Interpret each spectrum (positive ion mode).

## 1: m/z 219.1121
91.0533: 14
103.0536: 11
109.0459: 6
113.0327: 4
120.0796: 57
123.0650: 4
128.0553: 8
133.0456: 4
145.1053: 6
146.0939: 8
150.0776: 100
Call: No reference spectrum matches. Ranked ion formulas (unconfirmed): C12H15N2O2+ (score 0.86, explains 59%). The first would be C12H14N2O2 as [M+H]+. If C12H15N2O2+: fragments: 120.0796 C8H10N+, 103.0536 C8H7+, 91.0533 C7H7+. RT = 2.0 min

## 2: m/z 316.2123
81.0678: 5
84.0790: 11
102.0902: 100
103.0931: 9
105.0310: 10
115.0375: 10 C5H7O3+
123.1160: 26 C9H15+
128.1066: 8
149.0586: 20 C9H9O2+
150.0631: 8
296.9731: 5
Call: Best ion formula, uncertain: C16H30NO5+. This scan alone may not settle the call. Estimated probability 0.83. RT = 2.2 min

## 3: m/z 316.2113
81.0693: 8 C6H9+
84.0806: 10 C5H10N+
95.0849: 5 C7H11+
97.0636: 6 C6H9O+
102.0910: 100 C5H12NO+
105.0332: 17 C7H5O+
106.0374: 9
115.0363: 13
123.0799: 5 C8H11O+
123.1161: 30 C9H15+
128.1044: 20
133.0993: 5
149.0590: 30 C9H9O2+
150.0555: 5
177.0395: 7
316.2107: 15 C16H30NO5+ precursor
Call: Ion C16H30NO5+, likely [M+H]+ of C16H29NO5; structure open. Estimated probability 0.87. RT = 2.3 min.
Ranked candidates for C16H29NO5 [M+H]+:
- COC(=O)CCC(=O)OCCN1C(C)(C)CC(O)CC1(C)C, p=21%
- COC(=O)CCC(=O)OC1CC(C)(C)N(CCO)C(C)(C)C1 (in silico), p=6%
- none of these, p=73%

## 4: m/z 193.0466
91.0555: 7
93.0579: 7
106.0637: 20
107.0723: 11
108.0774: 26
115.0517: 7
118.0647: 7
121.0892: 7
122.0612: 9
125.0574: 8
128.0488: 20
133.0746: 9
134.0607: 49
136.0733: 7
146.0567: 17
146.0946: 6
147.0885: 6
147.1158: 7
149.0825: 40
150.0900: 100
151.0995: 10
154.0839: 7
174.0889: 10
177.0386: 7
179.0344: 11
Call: Best ion formula, uncertain: C8H10NaO4+. This ion alone may not settle the call. Much of the strong signal is not assigned to this ion. RT = 2.3 min

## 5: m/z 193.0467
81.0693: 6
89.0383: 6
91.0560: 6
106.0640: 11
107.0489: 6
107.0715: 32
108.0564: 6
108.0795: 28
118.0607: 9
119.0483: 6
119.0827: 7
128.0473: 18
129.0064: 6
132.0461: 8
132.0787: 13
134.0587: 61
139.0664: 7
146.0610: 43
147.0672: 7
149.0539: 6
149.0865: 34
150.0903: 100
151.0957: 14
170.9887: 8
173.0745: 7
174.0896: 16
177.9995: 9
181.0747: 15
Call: Best ion formula, uncertain: C8H10NaO4+. This ion alone may not settle the call. RT = 2.4 min

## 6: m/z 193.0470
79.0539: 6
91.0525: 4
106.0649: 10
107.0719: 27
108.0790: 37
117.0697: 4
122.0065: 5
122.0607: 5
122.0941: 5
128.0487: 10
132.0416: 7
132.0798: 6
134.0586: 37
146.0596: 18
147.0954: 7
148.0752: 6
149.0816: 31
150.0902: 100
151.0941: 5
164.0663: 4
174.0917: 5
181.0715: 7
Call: Best ion formula, uncertain: C8H10NaO4+. This ion alone may not settle the call. RT = 2.4 min

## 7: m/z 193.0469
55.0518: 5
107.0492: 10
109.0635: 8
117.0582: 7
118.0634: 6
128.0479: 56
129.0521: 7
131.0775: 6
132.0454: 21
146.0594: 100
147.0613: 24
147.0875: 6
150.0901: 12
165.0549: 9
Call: Best ion formula, uncertain: C8H10NaO4+. This ion alone may not settle the call. Much of the strong signal is not assigned to this ion. RT = 2.5 min

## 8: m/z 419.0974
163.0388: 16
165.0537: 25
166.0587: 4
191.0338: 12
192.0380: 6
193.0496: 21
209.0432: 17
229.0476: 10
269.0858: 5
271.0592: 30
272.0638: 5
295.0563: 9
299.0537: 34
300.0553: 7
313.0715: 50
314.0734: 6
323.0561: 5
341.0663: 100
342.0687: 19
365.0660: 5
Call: Composition C20H19O10+; not identified further. RT = 2.8 min

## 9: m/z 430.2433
99.0455: 12
102.0903: 8 C5H12NO+
115.0385: 11 C5H7O3+
123.1169: 15 C9H15+
129.0532: 4 C6H9O3+
146.0597: 6 C9H8NO+
159.0656: 35
163.0377: 9 C9H7O3+
173.0804: 4 C8H13O4+
176.0895: 6
179.0346: 4
191.0329: 10 C10H7O4+
207.0265: 5
209.0434: 10 C10H9O5+
216.1218: 100 C10H18NO4+
217.1253: 12
230.1395: 34
236.1480: 4 C10H22NO5+
242.1370: 6 C12H20NO4+
285.0395: 42
337.0284: 4
355.0446: 8
430.2429: 12 C21H36NO8+ precursor
Call: Best ion formula, uncertain: C21H36NO8+. Estimated probability 0.57. RT = 2.9 min

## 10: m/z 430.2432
99.0434: 5 C5H7O2+
115.0371: 6
123.0415: 8
135.0416: 12
151.0401: 8
159.0644: 8 C7H11O4+
163.0391: 23 C9H7O3+
165.0177: 4 C8H5O4+
165.0536: 11 C9H9O3+
179.0330: 39 C9H7O4+
180.0339: 5
181.0524: 10
191.0337: 28 C10H7O4+
193.0518: 8
205.0486: 24 C11H9O4+
207.0289: 37 C10H7O5+
207.0647: 6 C11H11O4+
209.0449: 16
209.0762: 7
216.1218: 25 C10H18NO4+
217.1227: 5
223.0608: 12 C14H9NO2+•
223.0951: 4 C12H15O4+
284.9915: 4
285.0392: 100
286.0434: 5
355.0460: 25
Call: Composition C21H36NO8+; not identified further. This scan alone may not settle the call. Estimated probability 0.96. RT = 3.0 min

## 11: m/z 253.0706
91.0535: 11 C7H7+
103.0546: 12 C8H7+
131.0472: 7
139.0381: 7 C7H7O3+
159.0434: 100 C10H7O2+
160.0465: 10
177.0548: 53 C10H9O3+
179.0695: 7 C10H11O3+
207.0650: 70 C11H11O4+
208.0672: 6
Call: Tentatively COc1c(C)c2c(c(O)c1CC(=O)O)C(=O)OC2 (C12H12O6, [M+H]+). Class: Isocoumarans. Estimated probability 0.56. RT = 3.1 min.
Ranked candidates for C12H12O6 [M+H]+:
- COc1c(C)c2c(c(O)c1CC(=O)O)C(=O)OC2, p=56%
- none of these, p=44%

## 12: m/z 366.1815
133.0879: 9
135.0814: 8
137.0627: 8
138.1261: 8
146.0634: 7
150.0902: 10 C9H12NO+
151.0385: 9 C8H7O3+
153.0392: 8
154.0576: 9
160.0755: 46 C10H10NO+
161.0826: 100 C10H11NO+•
163.0411: 10
165.0542: 13 C9H9O3+
167.0774: 19
176.1039: 16
179.0342: 8
181.0841: 11 C8H11N3O2+•
193.0482: 14 C8H7N3O3+•
194.0540: 8
216.1362: 10
219.0659: 17 C15H9NO+•
221.0430: 11
231.0301: 10
233.0417: 14
235.1457: 8
245.0860: 9
252.1132: 8
258.0876: 9 C13H12N3O3+
261.0395: 8
271.0974: 23 C19H13NO+•
274.0800: 14
280.1075: 8 C16H14N3O2+
281.1159: 10 C18H17O3+
285.0767: 14
298.1223: 8
321.1655: 9
Call: Tentatively Brevianamide A, CC1(C)C2CC34CCCN3C(=O)C2(CC12Nc1ccccc1C2=O)N=C4O or a related isomer (C21H23N3O3, [M+H]+). This scan alone may not settle the call. Estimated probability 0.68. RT = 3.1 min.
Ranked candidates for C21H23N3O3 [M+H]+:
- Brevianamide A, CC1(C)C2CC34CCCN3C(=O)C2(CC12Nc1ccccc1C2=O)N=C4O, p=42%
- Brevianamide C, CC(C)C1CC23CCCN2C(=O)C1(C=C1Nc2ccccc2C1=O)NC3=O, p=10%
- Brevianamide Y, CC1(C)C2CC34CCCN3C(=O)C2(CC12C(=O)Nc1ccccc12)NC4=O, p=7%
- Brevianamide D, CC(C)C1CC2(C=C3Nc4ccccc4C3=O)NC(=O)C13CCCN3C2=O, p=6%
- none of these, p=35%

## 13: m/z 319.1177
103.0535: 11 C8H7+
131.0484: 100 C9H7O+
132.0518: 11
152.1424: 7
153.1271: 5
170.1538: 9
200.1064: 6
Call: Ion C17H19O6+, likely [M+H]+ of C17H18O6; structure open. Estimated probability 0.84. RT = 3.3 min.
Ranked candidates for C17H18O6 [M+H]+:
- COC(=O)C1=CC(O)C(OC(=O)C=Cc2ccccc2)C(O)C1, p=13%
- none of these, p=87%

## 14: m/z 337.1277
159.0438: 16 C10H7O2+
175.0388: 11 C10H7O3+
177.0546: 9 C10H9O3+
185.0959: 7 C13H13O+
187.1097: 8
193.0504: 13
195.0650: 7 C10H11O4+
201.0888: 6
205.0497: 12 C11H9O4+
207.0648: 38 C11H11O4+
215.1061: 64 C14H15O2+
216.1095: 11
217.0491: 11 C12H9O4+
219.0653: 24 C12H11O4+
221.0445: 21 C11H9O5+
227.1073: 19
229.0841: 5 C14H13O3+
229.1221: 14 C15H17O2+
231.0657: 31
245.0455: 8
245.0809: 100 C14H13O4+
246.0848: 13
247.0960: 22 C14H15O4+
255.1008: 27 C16H15O3+
257.1162: 15 C16H17O3+
258.0889: 6
259.0969: 33
271.0973: 8
273.1118: 63 C16H17O4+
274.1143: 8
283.0959: 23 C17H15O4+
284.1012: 6
301.1076: 80
302.1100: 10
317.1020: 7
319.1165: 6 C17H19O6+
Call: [M+H]+ of C17H20O7; probably COc1c(C)c2c(c(O)c1CC=C(C)C(O)CC(=O)O)C(=O)OC2 or a near isomer. Class: Isocoumarans. Estimated probability 0.77. RT = 3.3 min.
Ranked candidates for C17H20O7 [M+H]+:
- COc1c(C)c2c(c(O)c1CC=C(C)C(O)CC(=O)O)C(=O)OC2, p=10%
- none of these, p=90%

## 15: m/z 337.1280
159.0434: 37 C10H7O2+
177.0541: 20 C10H9O3+
187.1114: 5 C13H15O+
195.0648: 7 C10H11O4+
201.1266: 6 C14H17O+
207.0647: 90 C11H11O4+
208.0681: 10
215.1064: 43 C14H15O2+
216.1093: 7
217.0485: 6 C12H9O4+
219.0642: 23 C12H11O4+
221.0446: 9 C11H9O5+
227.1063: 9 C15H15O2+
229.0858: 6 C14H13O3+
229.1226: 13 C15H17O2+
231.0646: 35 C13H11O4+
232.0690: 7
239.1060: 5 C16H15O2+
245.0465: 7
245.0807: 100 C14H13O4+
246.0847: 17
247.0963: 22 C14H15O4+
255.1008: 15 C16H15O3+
257.0811: 5 C15H13O4+
258.0883: 5
259.0965: 29 C15H15O4+
260.0998: 5
268.0718: 5
271.0966: 13 C16H15O4+
273.1120: 67 C16H17O4+
274.1150: 11
283.0958: 22 C17H15O4+
299.0916: 11
301.1069: 61 C17H17O5+
302.1100: 10
317.1025: 6
Call: [M+H]+ of C17H20O7; probably COc1c(C)c2c(c(O)c1CC=C(C)C(O)CC(=O)O)C(=O)OC2 or a near isomer. Estimated probability 0.77. RT = 3.4 min.
Ranked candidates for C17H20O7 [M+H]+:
- COc1c(C)c2c(c(O)c1CC=C(C)C(O)CC(=O)O)C(=O)OC2, p=10%
- none of these, p=90%

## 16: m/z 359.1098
109.0641: 2 C7H9O+
109.1024: 2
121.0981: 5
123.0417: 2 C5H8NaO2+
125.0959: 3 C8H13O+
130.0639: 2
137.1031: 2
139.0729: 2 C6H12NaO2+
148.0818: 2
151.0370: 3
167.0790: 4
169.0794: 2
170.1528: 2
175.0367: 2 C8H8NaO3+
179.0332: 13 C9H7O4+
209.1137: 2
229.0480: 14 C13H9O4+
230.0541: 4
235.1343: 2
275.1198: 3
283.0574: 2 C14H12NaO5+
285.0743: 2 C16H13O5+
341.1017: 7
357.0935: 10
359.1100: 100 C17H20NaO7+ precursor
Call: Best ion formula, uncertain: C17H20NaO7+. Estimated probability 0.73. RT = 3.4 min.
Ranked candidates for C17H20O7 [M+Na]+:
- COc1c(C)c2c(c(O)c1CC=C(C)C(O)CC(=O)O)C(=O)OC2, p=11%
- brevicolide B, COc1c(C)c2c(c(O)c1CC(O)C1(C)CCC(=O)O1)C(=O)OC2, p=8%
- COc1c(C)c2c(c(O)c1CC=C(C)CCC(=O)OO)C(=O)OC2, p=6%
- none of these, p=75%

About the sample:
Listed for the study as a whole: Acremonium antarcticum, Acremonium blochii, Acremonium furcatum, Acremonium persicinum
MS platform: impact HD
Preparation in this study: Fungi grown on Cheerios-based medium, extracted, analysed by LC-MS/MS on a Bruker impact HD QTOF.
Method: LC-MS/MS, Bruker impact HD
Medium: Cheerios-based medium
Project: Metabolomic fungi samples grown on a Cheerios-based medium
